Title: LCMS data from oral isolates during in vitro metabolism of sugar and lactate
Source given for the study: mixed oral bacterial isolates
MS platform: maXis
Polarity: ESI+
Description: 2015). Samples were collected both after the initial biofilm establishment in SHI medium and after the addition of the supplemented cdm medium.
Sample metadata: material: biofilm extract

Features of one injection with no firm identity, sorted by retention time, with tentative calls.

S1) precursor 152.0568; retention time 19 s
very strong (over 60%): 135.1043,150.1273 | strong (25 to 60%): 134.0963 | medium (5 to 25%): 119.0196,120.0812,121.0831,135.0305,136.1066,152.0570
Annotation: Composition C5H6N5O+; not identified further. Much of the strong signal is not assigned to this ion.

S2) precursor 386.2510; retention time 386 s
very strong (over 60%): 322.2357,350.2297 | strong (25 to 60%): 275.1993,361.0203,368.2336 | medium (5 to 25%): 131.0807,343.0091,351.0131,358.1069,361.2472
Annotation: Tentative composition C20H36NO6+. A better scan would help confirm this. Much of the strong signal is not assigned to this ion.

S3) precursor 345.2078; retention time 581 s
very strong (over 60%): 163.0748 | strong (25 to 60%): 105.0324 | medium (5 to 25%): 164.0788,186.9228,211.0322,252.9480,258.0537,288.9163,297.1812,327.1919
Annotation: Tentative formulas, best first: C21H29O4+, score 0.26.

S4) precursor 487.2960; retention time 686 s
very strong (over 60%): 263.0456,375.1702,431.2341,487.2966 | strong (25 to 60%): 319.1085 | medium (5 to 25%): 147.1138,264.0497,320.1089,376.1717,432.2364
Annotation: [M+H]+ of C29H43O4P; best candidate, uncertain: CC(C)(C)c1cc2c(c(C(C)(C)C)c1)OP(=O)(O)Oc1c(cc(C(C)(C)C)cc1C(C)(C)C)C2. Confidence 0.54.
Assigned peaks: 319.1085 = C17H20O4P+; 375.1702 = C21H28O4P+; 431.2341 = C25H36O4P+ loss of C4H8; 487.2966 = C29H44O4P+ precursor
Ranked candidates for C29H43O4P [M+H]+: CC(C)(C)c1cc2c(c(C(C)(C)C)c1)OP(=O)(O)Oc1c(cc(C(C)(C)C)cc1C(C)(C)C)C2: 54%; COP1(=O)Oc2c(cc(C(C)(C)C)cc2C(C)(C)C)-c2cc(C(C)(C)C)cc(C(C)(C)C)c2O1: 3%; CC(C)(C)c1cc(C(C)(C)C)c2cc1Cc1cc(c(C(C)(C)C)cc1C(C)(C)C)OP(=O)(O)O2: 3%; not listed: 40%

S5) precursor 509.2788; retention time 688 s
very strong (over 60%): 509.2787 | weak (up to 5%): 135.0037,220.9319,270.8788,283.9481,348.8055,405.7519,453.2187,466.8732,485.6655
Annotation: Tentative composition C29H43NaO4P+. This ion alone may not settle the call.

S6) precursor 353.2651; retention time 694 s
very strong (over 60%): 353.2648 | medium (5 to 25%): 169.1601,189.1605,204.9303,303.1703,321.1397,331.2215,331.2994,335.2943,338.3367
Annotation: Fragments with one fitting formula: 169.1601 C11H21O+.

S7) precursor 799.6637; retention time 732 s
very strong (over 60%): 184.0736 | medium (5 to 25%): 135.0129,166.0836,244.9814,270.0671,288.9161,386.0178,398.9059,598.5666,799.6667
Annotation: Tentative composition C46H92N2O6P+. A better scan would help confirm this. Confidence 0.69.

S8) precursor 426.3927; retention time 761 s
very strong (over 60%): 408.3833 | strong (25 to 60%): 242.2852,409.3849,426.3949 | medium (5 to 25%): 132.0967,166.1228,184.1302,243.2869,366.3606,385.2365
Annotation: Tentative formulas, best first: C26H52NO3+, score 0.86. If right, neutral C26H51NO3, [M+H]+. If C26H52NO3+: fragment formulas: 408.3833 C26H50NO2+, 242.2852 C16H36N+, 166.1228 C10H16NO+.

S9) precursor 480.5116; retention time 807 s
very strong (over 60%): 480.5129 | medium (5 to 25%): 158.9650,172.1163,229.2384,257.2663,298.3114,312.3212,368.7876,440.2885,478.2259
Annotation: Tentative composition C32H66NO+. A better scan would help confirm this.
